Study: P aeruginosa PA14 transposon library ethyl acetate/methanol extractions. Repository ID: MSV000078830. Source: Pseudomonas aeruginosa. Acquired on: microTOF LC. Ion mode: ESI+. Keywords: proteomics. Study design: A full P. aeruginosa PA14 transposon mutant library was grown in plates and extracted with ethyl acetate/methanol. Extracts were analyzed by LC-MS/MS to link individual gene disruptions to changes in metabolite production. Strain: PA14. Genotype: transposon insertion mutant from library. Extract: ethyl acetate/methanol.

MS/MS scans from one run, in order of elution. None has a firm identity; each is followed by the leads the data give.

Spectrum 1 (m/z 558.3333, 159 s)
153.1052   22, 166.0856   38, 171.1517   51, 195.1100   68 "C5H15N4O4+", 199.1468   34, 213.1245   27, 229.1529   41 "C11H21N2O3+", 231.1630   26, 261.1208   28, 263.1400   953, 264.1455   123, 265.1534   35, 326.2079   23, 327.2053   41, 344.1787   34, 345.1832   21, 357.2079   35, 360.1931   1000 "C19H26N3O4+ (C10H18N2O2 lost)", 361.1923   225
Best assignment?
[M+H]+ of C29H43N5O6; probably CC(C)C(N)C(=O)NC(C(=O)N1CCCC1C(=O)N1CCCC1C(=O)NC(Cc1ccccc1)C(=O)O)C(C)C or a near isomer. Likely class: Polypeptides.
Candidates for C29H43N5O6 [M+H]+, with the chance of each: CC(C)C(N)C(=O)NC(C(=O)N1CCCC1C(=O)N1CCCC1C(=O)NC(Cc1ccccc1)C(=O)O)C(C)C 0.76 | not listed 0.24

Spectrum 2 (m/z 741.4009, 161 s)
155.0808   440 "C7H11N2O2+", 183.1471   191, 211.1367   133, 213.0876   91, 217.1327   232 "C13H17N2O+", 230.1135   1000, 231.1152   165, 240.1739   134 "C17H22N+", 245.1312   157, 252.1347   94 "C12H18N3O3+", 268.1685   166, 285.1944   122, 302.1511   77, 337.2211   376, 365.2176   351, 399.2047   120, 484.2926   419, 485.2970   113, 497.2685   139, 512.2847   582, 513.2902   206, 594.3188   274
What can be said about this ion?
[M+H]+ of C36H52N8O9; a weak lead is CCC(C)C(NC(=O)C1CCCN1C(=O)CNC(=O)C1CCCN1C(=O)C(N)Cc1ccccc1)C(=O)N1CCCC1C(=O)NC(CC(N)=O)C(=O)O or something close to it.
Candidates for C36H52N8O9 [M+H]+, with the chance of each: CCC(C)C(NC(=O)C1CCCN1C(=O)CNC(=O)C1CCCN1C(=O)C(N)Cc1ccccc1)C(=O)N1CCCC1C(=O)NC(CC(N)=O)C(=O)O 0.53 | CC(C)CC(NC(=O)C1CCCN1C(=O)CNC(=O)C1CCCN1C(=O)C(N)Cc1ccccc1)C(=O)N1CCCC1C(=O)NC(CC(N)=O)C(=O)O (in silico) 0.03 | not listed 0.44

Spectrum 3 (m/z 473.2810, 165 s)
70.0619   70, 119.0432   46 "C3H7N2O3+", 120.0843   41, 148.0755   56 "C9H10NO+", 152.0342   57 "C7H6NO3+", 169.0948   41, 180.0933   44, 183.1454   81, 185.1669   43 "C10H21N2O+", 211.1686   54 "C13H23O2+", 217.1335   372 "C13H17N2O+", 218.1302   113, 223.0840   53, 229.1544   1000 "C11H21N2O3+", 230.1599   76, 245.1259   173, 259.1157   48, 263.1363   73, 273.1633   47, 308.1957   68 "C16H26N3O3+ (C9H11NO2 lost)", 313.1617   43 "C23H21O+ (C2H16N4O4 lost)", 328.2170   46
Which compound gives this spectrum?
Ion C25H37N4O5+, likely [M+H]+ of C25H36N4O5; structure open. Likely class: Polypeptides. A better scan would help confirm this.
Candidates for C25H36N4O5 [M+H]+, with the chance of each: CCC(C)C(NC(=O)C1CCCN1C(=O)C(Cc1ccccc1)NC(=O)C1CCCN1)C(=O)O (in silico) 0.17 | CC(C)CC(NC(=O)C1CCCN1C(=O)C(Cc1ccccc1)NC(=O)C1CCCN1)C(=O)O (in silico) 0.03 | not listed 0.80

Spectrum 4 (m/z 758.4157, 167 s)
199.1099   114, 200.1178   33, 217.1339   177 "C13H17N2O+", 227.1038   168, 228.1049   58, 229.1185   62, 245.1268   123, 247.1310   95, 268.1671   114, 273.1566   35, 316.1700   34, 326.1757   58, 344.1828   1000, 345.1820   196, 346.1920   31, 374.1669   34, 415.2324   43, 471.2157   32, 491.2490   79, 492.2534   44, 588.3021   227, 589.3038   44
What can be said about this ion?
Ion C37H56N7O10+, likely [M+H]+ of C37H55N7O10; structure open. Likely class: Carboxylic acids and derivatives.
Candidates for C37H55N7O10 [M+H]+, with the chance of each: CC(NC(=O)C(N)C(C)C)C(=O)N1CCCC1C(=O)NC(Cc1ccccc1)C(=O)N1CCCC1C(=O)NC(CCC(=O)O)C(=O)NC(C(=O)O)C(C)C (in silico) 0.22 | not listed 0.78

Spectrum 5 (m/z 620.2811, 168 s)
70.0629   91, 84.0765   94, 120.0776   89 "C3H10N3O2+", 153.0758   124, 167.0808   86 "C8H11N2O2+", 184.0587   104, 185.0957   117 "C13H13O+", 211.1432   119 "C11H19N2O2+", 217.1324   1000 "C13H17N2O+", 218.1360   135, 237.1226   112 "C12H17N2O3+", 245.1278   835 "C14H17N2O2+", 246.1361   142, 261.0900   127, 263.1483   269, 264.1327   96, 266.0782   114, 326.2069   206, 340.1369   145, 358.1331   140, 360.1966   363, 427.6971   109
Identity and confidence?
Best ion formula, uncertain: C29H42N5O8S+. A better scan would help confirm this.
Candidates for C29H41N5O8S [M+H]+, with the chance of each: CSCCC(NC(=O)C(N)CCC(=O)O)C(=O)N1CCCC1C(=O)NC(Cc1ccccc1)C(=O)N1CCCC1C(=O)O (in silico) 0.12 | not listed 0.88

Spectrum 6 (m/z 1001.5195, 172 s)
155.0789   156, 183.1507   169 "C10H19N2O+", 211.1400   197, 229.1629   171, 230.1127   826, 231.1162   216, 233.1261   330, 252.1349   312 "C12H18N3O3+", 301.1947   171, 329.1977   151, 337.2259   875, 338.2350   418, 365.2167   1000, 366.2289   182, 484.2863   153, 505.2371   140, 512.2839   192, 594.3324   506, 595.3293   179, 744.4086   140, 773.4118   234, 1001.5179   291 "C50H69N10O12+ precursor"
Identity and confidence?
Ion C50H69N10O12+, likely [M+H]+ of C50H68N10O12; structure open. A better scan would help confirm this.
Candidates for C50H68N10O12 [M+H]+, with the chance of each: CCC(C)C(NC(=O)C1CCCN1C(=O)CNC(=O)C1CCCN1C(=O)C(Cc1ccccc1)NC(=O)C1CCCN1C(=O)C(N)Cc1ccc(O)cc1)C(=O)N1CCCC1C(=O)NC(CC(N)=O)C(=O)O 0.24 | not listed 0.76

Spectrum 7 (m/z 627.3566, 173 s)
84.0353   134, 127.0889   94, 155.0799   238, 183.1502   218 "C10H19N2O+", 197.0792   130, 212.0887   107 "C5H14N3O6+", 217.1322   244 "C13H17N2O+", 229.1547   808 "C11H21N2O3+", 230.1492   199 "C10H20N3O3+", 232.1422   98, 241.0840   98, 246.1280   98 "C18H16N+", 252.1343   156 "C12H18N3O3+", 275.7607   98, 286.1820   440 "C18H24NO2+", 287.1815   143, 288.1761   98 "C21H22N+", 337.2188   248, 361.2022   104, 383.2299   1000, 384.2237   306, 481.2812   117
Identity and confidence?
Ion C32H47N6O7+, likely [M+H]+ of C32H46N6O7; structure open. A better scan would help confirm this.
Candidates for C32H46N6O7 [M+H]+, with the chance of each: Isoleucine, L-prolyl-phenylalanyl-prolylglycyl-prolyl-, CCC(C)C(NC(=O)C1CCCN1C(=O)CNC(=O)C1CCCN1C(=O)C(Cc1ccccc1)NC(=O)C1CCCN1)C(=O)O 0.30 | not listed 0.70

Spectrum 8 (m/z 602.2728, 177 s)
70.0679   58, 116.0781   64, 167.0764   133, 183.1423   75, 214.9989   66, 215.0793   73, 217.1334   1000 "C13H17N2O+", 218.1369   195, 243.0704   99, 244.1318   86, 245.1278   619 "C14H17N2O2+", 246.1278   66, 257.0973   88, 263.1383   236 "C14H19N2O3+", 291.1701   101, 305.0474   64, 333.9923   75, 340.1331   381, 342.1377   71, 360.1894   98, 391.7318   62, 467.6740   73
Best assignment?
Ion C29H40N5O7S+, likely [M+H]+ of C29H39N5O7S; structure open. A better scan would help confirm this.
Candidates for C29H39N5O7S [M+H]+, with the chance of each: CSCCC(NC(=O)C1CCC(=O)N1)C(=O)N1CCCC1C(=O)NC(Cc1ccccc1)C(=O)N1CCCC1C(=O)O (in silico) 0.16 | not listed 0.84

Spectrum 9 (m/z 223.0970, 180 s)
117.0555   94, 152.0497   243 "C11H6N+ (C2H5N3 lost)", 170.0658   97, 171.0648   71 "C9H7N4+ (C4H4 lost)", 176.1120   60, 179.0588   1000 "C12H7N2+ (CH4N2 lost)", 180.0597   220, 181.0705   51, 186.0437   71, 196.0962   86, 197.0673   134, 198.0738   74, 207.0571   523, 208.0506   77
What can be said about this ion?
Best ion formula, uncertain: C13H11N4+. A better scan would help confirm this.
Candidates for C13H10N4 [M+H]+, with the chance of each: 1,10-phenanthroline-2-carboximidamide, N=C(N)c1ccc2ccc3cccnc3c2n1 0.32 | N=C(N)c1cccc2nc3ccccc3nc12 (in silico) 0.03 | N=C(N)c1ccc2nc3ccccc3nc2c1 (in silico) 0.03 | not listed 0.62

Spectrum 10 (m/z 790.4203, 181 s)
120.0816   87 "C8H10N+", 127.0856   56 "C6H11N2O+", 136.0748   120 "C8H10NO+", 155.0812   250 "C7H11N2O2+", 217.1328   188 "C13H17N2O+", 229.1544   841 "C11H21N2O3+", 230.1565   39, 233.1261   257, 234.1330   45, 245.1276   65 "C14H17N2O2+", 261.1206   222, 286.1741   319, 287.1745   65, 365.2209   71, 383.2299   1000, 384.2324   198, 390.1778   62, 408.1929   79, 505.2491   82, 530.3013   114, 627.3507   52, 790.4117   231 "C41H56N7O9+ precursor"
What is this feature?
Best ion formula, uncertain: C41H56N7O9+. A better scan would help confirm this.
Candidates for C41H55N7O9 [M+H]+, with the chance of each: CCC(C)C(NC(=O)C1CCCN1C(=O)CNC(=O)C1CCCN1C(=O)C(Cc1ccccc1)NC(=O)C1CCCN1C(=O)C(N)Cc1ccc(O)cc1)C(=O)O 0.38 | not listed 0.62

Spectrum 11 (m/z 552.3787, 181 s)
70.0680   47, 86.0976   119 "C5H12N+", 116.0783   50, 127.0889   50, 130.0449   45, 183.1492   312 "C10H19N2O+", 209.1605   45 "C7H21N4O3+", 211.1430   436 "C11H19N2O2+", 212.1487   74, 229.1559   1000 "C11H21N2O3+", 230.1582   164, 235.1432   63 "C13H19N2O2+", 278.2220   66 "C16H28N3O+", 305.1480   45, 312.1583   45 "C14H22N3O5+", 314.1661   45, 324.2220   99 "C12H30N5O5+", 342.2421   96, 343.2473   48, 365.2112   47 "C19H29N2O5+ (C9H21N3O lost)", 411.1694   54, 439.2813   86 "C23H39N2O6+ (C5H11N3 lost)"
What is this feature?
Ion C28H50N5O6+, likely [M+H]+ of C28H49N5O6; structure open.
Candidates for C28H49N5O6 [M+H]+, with the chance of each: CC(C)CC(N)C(=O)N1CCCC1C(=O)NC(CC(C)C)C(=O)N1CCCC1C(=O)NC(CC(C)C)C(=O)O 0.15 | CCC(C)C(N)C(=O)N1CCCC1C(=O)NC(C(=O)N1CCCC1C(=O)NC(C(=O)O)C(C)CC)C(C)CC (in silico) 0.03 | not listed 0.82

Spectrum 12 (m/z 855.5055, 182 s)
169.1312   65, 171.1138   107 "C8H15N2O2+", 197.1308   110, 199.1095   76, 247.1592   63, 263.1407   311, 296.1954   83, 299.1758   114, 300.1837   83, 326.2104   69, 360.1925   1000, 361.2015   134, 362.2038   89, 369.2482   65, 397.2473   284, 459.2488   63, 460.2605   76, 468.3155   143, 478.3027   65, 496.3078   474, 497.3083   76, 507.1260   78 "C18H19N8O10+"
Identity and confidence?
Best ion formula, uncertain: C43H67N8O10+. A better scan would help confirm this.
Candidates for C43H66N8O10 [M+H]+, with the chance of each: CC(C)C(NC(=O)C(NC(=O)C1CCCN1C(=O)C(N)C(C)O)C(C)C)C(=O)NC(C(=O)N1CCCC1C(=O)N1CCCC1C(=O)NC(Cc1ccccc1)C(=O)O)C(C)C 0.10 | not listed 0.90

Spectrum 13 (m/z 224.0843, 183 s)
125.0279   21, 152.0526   37, 153.0447   25, 170.0550   53, 171.0527   36, 179.0604   1000 "C12H7N2+ (CH3NO lost)", 180.0645   118, 181.0741   21, 182.0810   21, 196.0865   32, 198.0721   27, 207.0547   276 "C13H7N2O+ (NH3 lost)", 208.0593   46
Identity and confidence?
Likely phenazine-1-carboxamide, NC(=O)c1cccc2nc3ccccc3nc12 (C13H9N3O, [M+H]+). Likely class: Diazanaphthalenes. A better scan would help confirm this.
Candidates for C13H9N3O [M+H]+, with the chance of each: phenazine-1-carboxamide, NC(=O)c1cccc2nc3ccccc3nc12 0.80 | not listed 0.20

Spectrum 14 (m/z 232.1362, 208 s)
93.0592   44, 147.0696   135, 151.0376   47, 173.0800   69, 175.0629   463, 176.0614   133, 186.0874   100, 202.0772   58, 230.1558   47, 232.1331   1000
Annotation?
Ion C14H18NO2+, likely [M+H]+ of C14H17NO2; structure open.

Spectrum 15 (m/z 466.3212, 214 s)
147.1151   154 "C11H15+", 158.0861   132, 159.1140   119, 183.1167   132 "C14H15+", 187.1409   123, 197.1330   188 "C15H17+", 201.1627   119 "C15H21+", 209.1337   434 "C16H17+", 213.1597   311, 223.1464   123 "C17H19+", 225.1626   145 "C17H21+", 227.1542   432, 229.1568   136, 255.1801   116, 265.1942   121, 295.2318   123, 319.2384   483 "C24H31+ (C2H13NO6 lost)", 320.2413   257 "C16H34NO5+ (C10H10O lost)", 337.2520   942 "C24H33O+ (C2H11NO5 lost)", 338.2516   315, 412.2848   1000 "C26H38NO3+ (3 H2O lost)", 413.2859   215
Which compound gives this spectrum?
Tentatively glycocholic acid, CC(CCC(=O)NCC(=O)O)C1CCC2C3C(O)CC4CC(O)CCC4(C)C3CC(O)C12C (C26H43NO6, [M+H]+). Likely class: Steroids and steroid derivatives.
Candidates for C26H43NO6 [M+H]+, with the chance of each: glycocholic acid, CC(CCC(=O)NCC(=O)O)C1CCC2C3C(O)CC4CC(O)CCC4(C)C3CC(O)C12C 0.53 | CC(CCC(=O)NCC(=O)O)C1CCC2C3(O)CCC4CC(O)CCC4(C)C3CC(O)C12C 0.06 | not listed 0.41
